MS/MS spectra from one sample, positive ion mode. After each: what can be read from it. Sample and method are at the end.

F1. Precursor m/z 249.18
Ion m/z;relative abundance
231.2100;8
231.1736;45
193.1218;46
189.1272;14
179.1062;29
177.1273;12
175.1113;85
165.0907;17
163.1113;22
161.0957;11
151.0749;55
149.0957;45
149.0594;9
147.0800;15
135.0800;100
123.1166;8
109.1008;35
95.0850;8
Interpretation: Small ions: 95.0850 C7H11+. tR 1277 s.

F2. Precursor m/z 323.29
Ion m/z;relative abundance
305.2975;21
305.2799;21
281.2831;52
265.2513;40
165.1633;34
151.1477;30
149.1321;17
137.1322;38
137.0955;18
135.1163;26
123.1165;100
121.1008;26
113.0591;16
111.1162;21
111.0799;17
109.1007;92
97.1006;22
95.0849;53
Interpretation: Small ions: 123.1165 C9H15+, 121.1008 C9H13+, 111.1162 C8H15+, 111.0799 C7H11O+, 109.1007 C8H13+, 97.1006 C7H13+, 95.0849 C7H11+. tR 1313 s.

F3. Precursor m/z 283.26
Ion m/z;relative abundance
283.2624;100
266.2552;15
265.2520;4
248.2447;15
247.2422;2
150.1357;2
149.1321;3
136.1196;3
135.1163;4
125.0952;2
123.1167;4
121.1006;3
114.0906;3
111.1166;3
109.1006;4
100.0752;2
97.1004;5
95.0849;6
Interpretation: Unknown. tR 1318 s.

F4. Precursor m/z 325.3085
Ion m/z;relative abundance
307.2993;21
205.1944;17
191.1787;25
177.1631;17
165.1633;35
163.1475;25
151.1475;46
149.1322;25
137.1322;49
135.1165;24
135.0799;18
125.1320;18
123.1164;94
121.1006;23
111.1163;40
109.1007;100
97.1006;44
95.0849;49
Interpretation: Small ions: 165.1633 C12H21+, 151.1475 C11H19+, 137.1322 C10H17+, 125.1320 C9H17+, 123.1164 C9H15+, 121.1006 C9H13+, 111.1163 C8H15+, 109.1007 C8H13+, 97.1006 C7H13+, 95.0849 C7H11+. tR 1318 s.

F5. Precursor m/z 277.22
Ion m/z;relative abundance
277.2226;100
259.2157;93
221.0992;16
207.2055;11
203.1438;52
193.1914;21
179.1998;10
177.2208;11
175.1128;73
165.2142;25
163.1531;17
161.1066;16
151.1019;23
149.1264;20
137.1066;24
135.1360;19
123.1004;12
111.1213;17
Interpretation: No confident match or formula. tR 1322 s.

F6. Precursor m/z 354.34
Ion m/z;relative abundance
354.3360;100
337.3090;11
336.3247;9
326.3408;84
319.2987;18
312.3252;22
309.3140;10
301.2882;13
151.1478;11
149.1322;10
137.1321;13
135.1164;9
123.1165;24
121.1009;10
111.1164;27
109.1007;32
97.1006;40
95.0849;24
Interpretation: Small ions: 151.1478 C11H19+, 149.1322 C11H17+, 137.1321 C10H17+, 135.1164 C10H15+, 123.1165 C9H15+, 121.1009 C9H13+, 111.1164 C8H15+, 109.1007 C8H13+, 97.1006 C7H13+, 95.0849 C7H11+. tR 1339 s.

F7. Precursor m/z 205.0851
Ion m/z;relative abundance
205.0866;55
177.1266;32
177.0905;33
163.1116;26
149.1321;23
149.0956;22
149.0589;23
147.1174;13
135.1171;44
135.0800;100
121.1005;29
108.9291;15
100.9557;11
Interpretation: Small ions: 149.0956 C10H13O+, 135.0800 C9H11O+. tR 1353 s.

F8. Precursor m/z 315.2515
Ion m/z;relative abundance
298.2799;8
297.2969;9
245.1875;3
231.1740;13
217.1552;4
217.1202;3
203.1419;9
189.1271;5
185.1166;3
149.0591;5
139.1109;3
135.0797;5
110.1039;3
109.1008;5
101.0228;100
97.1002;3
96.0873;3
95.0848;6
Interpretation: Small ions: 101.0228 C4H5O3+, 95.0848 C7H11+. tR 1359 s.

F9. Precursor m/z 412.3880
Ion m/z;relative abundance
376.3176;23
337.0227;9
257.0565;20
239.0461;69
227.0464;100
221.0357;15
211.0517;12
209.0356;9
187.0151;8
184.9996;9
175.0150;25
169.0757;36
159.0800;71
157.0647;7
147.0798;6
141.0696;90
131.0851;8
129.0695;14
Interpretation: Small ions: 141.0696 C11H9+, 131.0851 C10H11+, 129.0695 C10H9+. tR 1368 s.

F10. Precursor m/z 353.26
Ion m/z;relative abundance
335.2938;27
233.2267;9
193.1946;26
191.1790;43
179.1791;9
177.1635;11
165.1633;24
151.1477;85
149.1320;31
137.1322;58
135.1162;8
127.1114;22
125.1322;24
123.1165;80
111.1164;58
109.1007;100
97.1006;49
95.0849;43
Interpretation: Small ions: 165.1633 C12H21+, 151.1477 C11H19+, 149.1320 C11H17+, 137.1322 C10H17+, 135.1162 C10H15+, 127.1114 C8H15O+, 125.1322 C9H17+, 123.1165 C9H15+, 111.1164 C8H15+, 109.1007 C8H13+, 97.1006 C7H13+, 95.0849 C7H11+. tR 1370 s.

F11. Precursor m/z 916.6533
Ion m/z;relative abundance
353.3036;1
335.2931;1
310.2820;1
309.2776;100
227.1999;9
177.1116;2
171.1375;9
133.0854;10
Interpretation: Small ions: 171.1375 C10H19O2+, 133.0854 C6H13O3+. tR 1375 s.

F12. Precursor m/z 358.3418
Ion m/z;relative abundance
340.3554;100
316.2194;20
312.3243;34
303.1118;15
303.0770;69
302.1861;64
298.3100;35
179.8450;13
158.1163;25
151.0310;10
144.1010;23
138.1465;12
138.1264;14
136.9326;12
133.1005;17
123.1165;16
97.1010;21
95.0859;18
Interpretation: Small ions: 133.1005 C10H13+, 123.1165 C9H15+, 97.1010 C7H13+, 95.0859 C7H11+. tR 1408 s.

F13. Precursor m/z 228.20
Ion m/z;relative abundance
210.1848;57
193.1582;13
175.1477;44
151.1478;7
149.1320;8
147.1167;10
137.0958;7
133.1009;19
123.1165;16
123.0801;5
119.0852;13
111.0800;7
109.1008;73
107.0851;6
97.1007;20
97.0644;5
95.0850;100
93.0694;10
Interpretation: Unknown. tR 1430 s.

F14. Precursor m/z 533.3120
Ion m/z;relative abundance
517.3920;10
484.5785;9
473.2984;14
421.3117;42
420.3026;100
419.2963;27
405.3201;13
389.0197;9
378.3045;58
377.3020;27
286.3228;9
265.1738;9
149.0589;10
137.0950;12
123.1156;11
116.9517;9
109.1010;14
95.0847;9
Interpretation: Small ions: 109.1010 C8H13+, 95.0847 C7H11+. tR 1442 s.

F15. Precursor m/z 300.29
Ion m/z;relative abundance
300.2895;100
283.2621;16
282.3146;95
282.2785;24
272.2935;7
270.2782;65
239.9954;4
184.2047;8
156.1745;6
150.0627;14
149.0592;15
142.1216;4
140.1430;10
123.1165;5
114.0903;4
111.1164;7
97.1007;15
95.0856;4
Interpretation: Small ions: 156.1745 C10H22N+, 140.1430 C9H18N+, 111.1164 C8H15+, 97.1007 C7H13+. tR 1463 s.

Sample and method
Source: Homo sapiens
Mass spectrometer: LTQ Orbitrap Velos
Sample: method: lipidomics, positive mode, HSS T3 column, LTQ Orbitrap Velos; treatment: icMERS-CoV infection; time: 24 h; material: primary human microvascular endothelial cells; extract: MPLEx chloroform phase (lipids)
Dataset: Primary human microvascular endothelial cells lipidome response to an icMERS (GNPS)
Keywords: omics, lipidomics, MERS-CoV
